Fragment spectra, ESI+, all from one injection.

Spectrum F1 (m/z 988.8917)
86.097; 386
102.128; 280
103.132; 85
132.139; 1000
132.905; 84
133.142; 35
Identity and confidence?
Low-mass fragments fit 132.139 C7H18NO+, 102.128 C6H16N+, 86.097 C5H12N+. No confident formula. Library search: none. Elutes at 989 s.

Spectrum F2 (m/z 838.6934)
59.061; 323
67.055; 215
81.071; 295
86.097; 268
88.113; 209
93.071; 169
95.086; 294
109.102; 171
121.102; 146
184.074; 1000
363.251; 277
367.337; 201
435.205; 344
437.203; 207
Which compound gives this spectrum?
Low-mass fragments fit 121.102 C9H13+, 109.102 C8H13+, 95.086 C7H11+, 93.071 C7H9+, 88.113 C5H14N+, 86.097 C5H12N+, 81.071 C6H9+, 67.055 C5H7+, 59.061 C2H7N2+. No confident formula. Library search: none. Elutes at 904 s.

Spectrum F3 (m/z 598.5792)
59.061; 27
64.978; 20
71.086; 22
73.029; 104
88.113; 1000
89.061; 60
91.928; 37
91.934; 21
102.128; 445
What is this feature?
Best ion formula, uncertain: C37H76NO4+. (p = 0.62). Elutes at 1131 s.
Peak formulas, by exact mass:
m/z 73.029 C3H5O2+

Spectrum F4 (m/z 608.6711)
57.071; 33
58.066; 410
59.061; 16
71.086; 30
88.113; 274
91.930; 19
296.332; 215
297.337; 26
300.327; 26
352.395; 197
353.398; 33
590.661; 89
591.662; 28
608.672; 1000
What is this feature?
Ion C41H86NO+, likely [M]+ of C41H86NO; structure open. (p = 0.80). Elutes at 919 s.
Peak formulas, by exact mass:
m/z 57.071 C4H9+
m/z 58.066 C3H8N+
m/z 71.086 C5H11+
m/z 88.113 C5H14N+
m/z 296.332 C20H42N+
m/z 300.327 C19H42NO+
m/z 352.395 C24H50N+
m/z 590.661 C41H84N+
m/z 608.672 precursor
Possible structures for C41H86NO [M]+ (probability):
CCCCCCCCCCCCCCCCCCCCCC[N+](C)(O)CCCCCCCCCCCCCCCCCC (in silico) 12%
CCCCCCCCCCCCCCCCCC[N+](C)(CCCC)CC(O)CCCCCCCCCCCCCCCC (in silico) 5%
other 83%

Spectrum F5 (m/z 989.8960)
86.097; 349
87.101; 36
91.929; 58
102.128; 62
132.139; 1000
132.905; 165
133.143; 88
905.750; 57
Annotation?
Low-mass fragments fit 132.139 C7H18NO+, 102.128 C6H16N+, 86.097 C5H12N+. No confident formula. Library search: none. Elutes at 989 s.

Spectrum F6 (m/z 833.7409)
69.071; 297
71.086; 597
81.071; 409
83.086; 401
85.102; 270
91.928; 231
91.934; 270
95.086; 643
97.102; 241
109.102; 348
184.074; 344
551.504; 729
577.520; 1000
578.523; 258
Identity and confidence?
Low-mass fragments fit 109.102 C8H13+, 97.102 C7H13+, 95.086 C7H11+, 85.102 C6H13+, 83.086 C6H11+, 81.071 C6H9+, 71.086 C5H11+, 69.071 C5H9+. No confident formula. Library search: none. Elutes at 1006 s.

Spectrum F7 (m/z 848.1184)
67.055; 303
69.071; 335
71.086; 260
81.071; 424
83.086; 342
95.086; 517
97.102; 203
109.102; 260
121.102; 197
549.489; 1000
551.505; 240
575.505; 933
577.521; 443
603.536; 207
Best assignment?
Low-mass fragments fit 121.102 C9H13+, 109.102 C8H13+, 97.102 C7H13+, 95.086 C7H11+, 83.086 C6H11+, 81.071 C6H9+, 71.086 C5H11+, 69.071 C5H9+, 67.055 C5H7+. No confident formula. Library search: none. Elutes at 985 s.

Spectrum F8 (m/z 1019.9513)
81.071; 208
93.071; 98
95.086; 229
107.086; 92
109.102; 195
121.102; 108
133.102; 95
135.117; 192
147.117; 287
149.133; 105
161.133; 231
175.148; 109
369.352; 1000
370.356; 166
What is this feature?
Low-mass fragments fit 121.102 C9H13+, 109.102 C8H13+, 107.086 C8H11+, 95.086 C7H11+, 93.071 C7H9+, 81.071 C6H9+. No confident formula. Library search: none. Elutes at 1034 s.

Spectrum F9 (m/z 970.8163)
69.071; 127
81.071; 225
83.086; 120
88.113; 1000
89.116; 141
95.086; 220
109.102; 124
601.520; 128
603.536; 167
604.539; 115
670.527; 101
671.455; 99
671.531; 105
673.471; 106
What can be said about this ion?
Low-mass fragments fit 109.102 C8H13+, 95.086 C7H11+, 88.113 C5H14N+, 83.086 C6H11+, 81.071 C6H9+, 69.071 C5H9+. No confident formula. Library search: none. Elutes at 967 s.

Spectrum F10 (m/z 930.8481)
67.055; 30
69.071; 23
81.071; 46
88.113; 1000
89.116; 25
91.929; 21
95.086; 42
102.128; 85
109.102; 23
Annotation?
Best ion formula, uncertain: C59H112NO6+. Likely class: Glycerolipids. A better scan would help confirm this. (p = 0.89). Elutes at 978 s.
Peak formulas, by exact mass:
m/z 81.071 C6H9+
m/z 95.086 C7H11+

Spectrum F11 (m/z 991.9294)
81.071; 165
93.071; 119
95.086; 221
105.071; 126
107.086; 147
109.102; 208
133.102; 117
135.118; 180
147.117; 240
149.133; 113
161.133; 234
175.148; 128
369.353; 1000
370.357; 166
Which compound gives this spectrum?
Low-mass fragments fit 135.118 C10H15+, 133.102 C10H13+, 109.102 C8H13+, 107.086 C8H11+, 105.071 C8H9+, 95.086 C7H11+, 93.071 C7H9+, 81.071 C6H9+. No confident formula. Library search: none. Elutes at 1017 s.

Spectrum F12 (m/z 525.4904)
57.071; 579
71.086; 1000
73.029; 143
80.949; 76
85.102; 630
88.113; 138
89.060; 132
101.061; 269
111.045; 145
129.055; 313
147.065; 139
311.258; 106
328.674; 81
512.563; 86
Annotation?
Best ion formula, uncertain: C33H65O4+. Likely class: Fatty Acyls. (p = 0.79). Elutes at 1085 s.
Peak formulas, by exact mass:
m/z 57.071 C4H9+
m/z 71.086 C5H11+
m/z 73.029 C3H5O2+
m/z 85.102 C6H13+
m/z 101.061 C5H9O2+
m/z 111.045 C6H7O2+
m/z 129.055 C6H9O3+
m/z 147.065 C6H11O4+
m/z 311.258 C19H35O3+

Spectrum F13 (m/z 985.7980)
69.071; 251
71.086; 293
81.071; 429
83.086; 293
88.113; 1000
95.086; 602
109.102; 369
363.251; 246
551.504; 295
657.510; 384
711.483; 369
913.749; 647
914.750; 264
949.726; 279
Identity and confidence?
Best ion formula, uncertain: C63H105N2O6+. Another ion of the same compound would help confirm this. (p = 0.63). Elutes at 936 s.
Peak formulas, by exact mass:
m/z 69.071 C5H9+
m/z 71.086 C5H11+
m/z 81.071 C6H9+
m/z 83.086 C6H11+
m/z 88.113 C5H14N+
m/z 95.086 C7H11+
m/z 109.102 C8H13+
m/z 363.251 C17H35N2O6+
m/z 551.504 C35H67O4+
m/z 657.510 C41H69O6+
m/z 913.749 C59H97N2O5+

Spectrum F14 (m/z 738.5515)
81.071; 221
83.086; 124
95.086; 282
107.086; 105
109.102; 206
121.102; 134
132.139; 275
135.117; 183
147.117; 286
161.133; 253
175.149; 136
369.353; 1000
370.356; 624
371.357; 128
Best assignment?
Low-mass fragments fit 132.139 C7H18NO+, 121.102 C9H13+, 109.102 C8H13+, 107.086 C8H11+, 95.086 C7H11+, 83.086 C6H11+, 81.071 C6H9+. No confident formula. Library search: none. Elutes at 990 s.

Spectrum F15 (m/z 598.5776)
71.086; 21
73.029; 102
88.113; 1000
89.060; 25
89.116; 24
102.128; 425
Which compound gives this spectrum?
Best ion formula, uncertain: C37H76NO4+. (p = 0.62). Elutes at 1029 s.
Peak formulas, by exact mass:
m/z 73.029 C3H5O2+

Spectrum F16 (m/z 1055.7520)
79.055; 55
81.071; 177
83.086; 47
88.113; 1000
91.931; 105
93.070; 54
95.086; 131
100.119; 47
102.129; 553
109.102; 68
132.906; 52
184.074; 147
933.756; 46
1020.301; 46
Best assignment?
Low-mass fragments fit 109.102 C8H13+, 102.129 C6H16N+, 95.086 C7H11+, 93.070 C7H9+, 88.113 C5H14N+, 81.071 C6H9+, 79.055 C6H7+. No confident formula. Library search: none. Elutes at 944 s.

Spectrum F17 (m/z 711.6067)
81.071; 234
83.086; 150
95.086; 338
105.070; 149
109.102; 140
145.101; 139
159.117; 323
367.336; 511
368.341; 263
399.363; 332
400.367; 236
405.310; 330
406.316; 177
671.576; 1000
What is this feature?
Low-mass fragments fit 105.070 C8H9+, 95.086 C7H11+, 83.086 C6H11+, 81.071 C6H9+. No confident formula. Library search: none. Elutes at 1018 s.

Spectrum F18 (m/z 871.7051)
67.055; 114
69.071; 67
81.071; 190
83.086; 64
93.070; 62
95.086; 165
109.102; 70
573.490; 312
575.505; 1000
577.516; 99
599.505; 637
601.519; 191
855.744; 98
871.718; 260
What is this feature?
Low-mass fragments fit 109.102 C8H13+, 95.086 C7H11+, 93.070 C7H9+, 83.086 C6H11+, 81.071 C6H9+, 69.071 C5H9+, 67.055 C5H7+. No confident formula. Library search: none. Elutes at 1008 s.

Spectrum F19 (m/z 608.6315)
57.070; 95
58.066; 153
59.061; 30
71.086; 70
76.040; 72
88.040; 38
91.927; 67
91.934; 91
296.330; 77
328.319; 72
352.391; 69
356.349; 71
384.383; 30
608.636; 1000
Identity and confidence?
Composition C40H82NO2+; not identified further. A better scan would help confirm this. (p = 0.93). Elutes at 1016 s.
Peak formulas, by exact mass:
m/z 57.070 C4H9+
m/z 58.066 C3H8N+
m/z 71.086 C5H11+
m/z 76.040 C2H6NO2+
m/z 88.040 C3H6NO2+
m/z 384.383 C24H50NO2+
m/z 608.636 precursor

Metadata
Organism: Homo sapiens
Instrument: Q-Exactive
Preparation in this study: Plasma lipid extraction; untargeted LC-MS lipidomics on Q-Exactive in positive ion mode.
Material: plasma
Clinical group: normal control
Method: positive mode LC-MS, Q-Exactive
Title: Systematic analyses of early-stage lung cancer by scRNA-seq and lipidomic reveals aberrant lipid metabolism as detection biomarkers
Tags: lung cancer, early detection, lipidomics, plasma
